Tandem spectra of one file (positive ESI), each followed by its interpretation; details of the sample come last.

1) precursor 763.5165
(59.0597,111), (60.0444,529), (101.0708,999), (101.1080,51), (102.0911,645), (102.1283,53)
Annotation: Small ions: 102.1283 C6H16N+, 101.1080 C5H13N2+, 101.0708 C4H9N2O+, 60.0444 C2H6NO+, 59.0597 C2H7N2+. Elutes at 527 s.

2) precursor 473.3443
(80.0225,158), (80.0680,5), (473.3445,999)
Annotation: Best ion formula, uncertain: C24H50NaO7+. This scan alone may not settle the call. Elutes at 542 s.
Possible structures for C24H50O7 [M+Na]+ (probability): Hexaethylene glycol monododecyl ether, CCCCCCCCCCCCOCCOCCOCCOCCOCCOCCO: 0.29 | CC(C)CC(C)CC(CC(C)C)OCCOCCOCCOCCOCCOCCO: 0.06 | none of these: 0.65

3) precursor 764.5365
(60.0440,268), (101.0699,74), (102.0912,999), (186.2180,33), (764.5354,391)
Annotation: Small ions: 101.0699 C4H9N2O+, 60.0440 C2H6NO+. Elutes at 514 s.

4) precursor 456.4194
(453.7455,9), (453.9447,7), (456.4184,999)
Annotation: Best ion formula, uncertain: C31H54NO+. This scan alone may not settle the call. Elutes at 506 s.

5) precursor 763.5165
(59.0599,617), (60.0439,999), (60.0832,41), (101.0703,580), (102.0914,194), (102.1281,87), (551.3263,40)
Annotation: Small ions: 102.1281 C6H16N+, 101.0703 C4H9N2O+, 60.0439 C2H6NO+, 59.0599 C2H7N2+. Elutes at 518 s.

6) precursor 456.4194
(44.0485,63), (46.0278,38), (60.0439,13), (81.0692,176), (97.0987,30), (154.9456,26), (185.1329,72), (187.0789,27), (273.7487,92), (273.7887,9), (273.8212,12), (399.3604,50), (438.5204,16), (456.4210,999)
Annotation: Best ion formula, uncertain: C31H54NO+. Elutes at 506 s.
Possible structures (probability): C=CC(=O)N(C)C1CCC2(C)C(CCC3C2CCC2(C)C(C(C)CCCC(C)C)CCC32)C1 as [M+H]+: 0.13 | CCCCCCCCCCCCCC(=O)c1ccc(C2CCC([N+](C)(C)CCC)CC2)cc1 as [M]+: 0.04 | none of these: 0.83
Peak formulas, by exact mass: 44.0485 C2H6N+ | 46.0278 CH4NO+ | 60.0439 C2H6NO+ | 81.0692 C6H9+ | 185.1329 C14H17+ | 399.3604 C28H47O+ (C3H7N lost) | 456.4210 C31H54NO+ (precursor)

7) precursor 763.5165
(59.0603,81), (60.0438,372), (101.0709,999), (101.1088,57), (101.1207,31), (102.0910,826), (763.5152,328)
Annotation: Small ions: 101.0709 C4H9N2O+, 60.0438 C2H6NO+, 59.0603 C2H7N2+. Elutes at 520 s.

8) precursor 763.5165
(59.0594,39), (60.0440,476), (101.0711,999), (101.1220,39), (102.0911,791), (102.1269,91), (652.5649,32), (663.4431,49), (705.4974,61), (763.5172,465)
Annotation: Small ions: 102.1269 C6H16N+, 101.0711 C4H9N2O+, 60.0440 C2H6NO+. Elutes at 517 s.

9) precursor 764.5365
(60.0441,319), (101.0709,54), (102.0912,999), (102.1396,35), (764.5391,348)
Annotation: Small ions: 101.0709 C4H9N2O+, 60.0441 C2H6NO+. Elutes at 528 s.

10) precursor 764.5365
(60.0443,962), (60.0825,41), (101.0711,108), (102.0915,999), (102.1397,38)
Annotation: Small ions: 102.0915 C5H12NO+, 101.0711 C4H9N2O+, 60.0443 C2H6NO+. Elutes at 529 s.

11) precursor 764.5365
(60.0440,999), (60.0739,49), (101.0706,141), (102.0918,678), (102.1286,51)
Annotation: Small ions: 102.0918 C5H12NO+, 101.0706 C4H9N2O+, 60.0440 C2H6NO+. Elutes at 531 s.

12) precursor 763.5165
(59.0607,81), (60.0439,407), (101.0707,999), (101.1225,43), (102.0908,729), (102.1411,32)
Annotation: Small ions: 101.0707 C4H9N2O+, 60.0439 C2H6NO+, 59.0607 C2H7N2+. Elutes at 517 s.

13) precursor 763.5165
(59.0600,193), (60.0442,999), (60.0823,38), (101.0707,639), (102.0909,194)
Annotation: Small ions: 101.0707 C4H9N2O+, 60.0442 C2H6NO+, 59.0600 C2H7N2+. Elutes at 525 s.

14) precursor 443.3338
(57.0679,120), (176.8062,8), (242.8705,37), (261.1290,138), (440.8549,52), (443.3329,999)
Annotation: Best ion formula, uncertain: C23H48NaO6+. This scan alone may not settle the call. Elutes at 541 s.

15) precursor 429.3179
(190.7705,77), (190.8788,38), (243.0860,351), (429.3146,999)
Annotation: Best ion formula, uncertain: C22H46NaO6+. This scan alone may not settle the call. Elutes at 512 s.

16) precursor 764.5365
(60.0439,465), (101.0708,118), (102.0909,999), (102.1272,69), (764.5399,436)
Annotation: Small ions: 102.1272 C6H16N+, 101.0708 C4H9N2O+, 60.0439 C2H6NO+. Elutes at 516 s.

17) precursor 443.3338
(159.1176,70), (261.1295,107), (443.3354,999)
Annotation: Likely formula C23H48O6 ([M+Na]+, ion C23H48NaO6+). This scan alone may not settle the call. Elutes at 508 s.
Possible structures for C23H48O6 [M+Na]+ (probability): CCCCCCCCCCCC(C)OCCOCCOCCOCCOCCO (in silico): 0.05 | 2-[2-[2-[2-(2-tridecoxyethoxy)ethoxy]ethoxy]ethoxy]ethanol, CCCCCCCCCCCCCOCCOCCOCCOCCOCCO: 0.05 | CCCCCCCCCC(CCC)OCCOCCOCCOCCOCCO: 0.03 | none of these: 0.87
Peak formulas, by exact mass: 261.1295 C10H22NaO6+ | 443.3354 C23H48NaO6+ (precursor)

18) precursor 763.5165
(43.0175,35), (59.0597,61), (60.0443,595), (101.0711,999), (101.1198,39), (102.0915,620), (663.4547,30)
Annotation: Small ions: 102.0915 C5H12NO+, 101.0711 C4H9N2O+, 60.0443 C2H6NO+, 59.0597 C2H7N2+. Elutes at 520 s.

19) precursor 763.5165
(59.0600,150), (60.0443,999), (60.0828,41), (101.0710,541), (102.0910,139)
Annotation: Small ions: 101.0710 C4H9N2O+, 60.0443 C2H6NO+, 59.0600 C2H7N2+. Elutes at 523 s.

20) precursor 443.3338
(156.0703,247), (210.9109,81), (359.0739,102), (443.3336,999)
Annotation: Best ion formula, uncertain: C23H48NaO6+. This scan alone may not settle the call. Elutes at 522 s.

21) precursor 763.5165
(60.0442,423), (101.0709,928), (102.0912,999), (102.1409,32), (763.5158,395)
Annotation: Small ions: 101.0709 C4H9N2O+, 60.0442 C2H6NO+. Elutes at 525 s.

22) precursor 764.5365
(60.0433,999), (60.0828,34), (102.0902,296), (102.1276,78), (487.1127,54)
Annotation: Small ions: 102.1276 C6H16N+, 60.0433 C2H6NO+. Elutes at 534 s.

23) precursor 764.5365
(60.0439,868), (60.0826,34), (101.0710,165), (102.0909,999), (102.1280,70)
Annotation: Small ions: 102.1280 C6H16N+, 101.0710 C4H9N2O+, 60.0439 C2H6NO+. Elutes at 516 s.

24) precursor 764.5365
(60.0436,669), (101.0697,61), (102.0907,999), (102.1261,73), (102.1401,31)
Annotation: Small ions: 101.0697 C4H9N2O+, 60.0436 C2H6NO+. Elutes at 534 s.

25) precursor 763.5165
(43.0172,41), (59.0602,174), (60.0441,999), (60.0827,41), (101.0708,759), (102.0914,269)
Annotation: Small ions: 101.0708 C4H9N2O+, 60.0441 C2H6NO+, 59.0602 C2H7N2+. Elutes at 520 s.

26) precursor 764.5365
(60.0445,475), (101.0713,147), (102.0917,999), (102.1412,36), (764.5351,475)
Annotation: Small ions: 102.0917 C5H12NO+, 101.0713 C4H9N2O+, 60.0445 C2H6NO+. Elutes at 529 s.

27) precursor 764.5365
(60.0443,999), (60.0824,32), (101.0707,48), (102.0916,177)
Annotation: Small ions: 102.0916 C5H12NO+, 60.0443 C2H6NO+. Elutes at 531 s.

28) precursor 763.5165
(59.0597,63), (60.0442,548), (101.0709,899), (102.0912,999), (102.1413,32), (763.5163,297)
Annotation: Small ions: 101.0709 C4H9N2O+, 60.0442 C2H6NO+, 59.0597 C2H7N2+. Elutes at 527 s.

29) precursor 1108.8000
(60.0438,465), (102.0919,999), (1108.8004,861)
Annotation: Small ions: 102.0919 C5H12NO+, 60.0438 C2H6NO+. Elutes at 544 s.

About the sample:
Organism or sample type: Thapsia garganica
Preparation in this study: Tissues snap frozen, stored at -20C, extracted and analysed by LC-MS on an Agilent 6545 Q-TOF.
Study: Thapsia Chemical Defense
Accession: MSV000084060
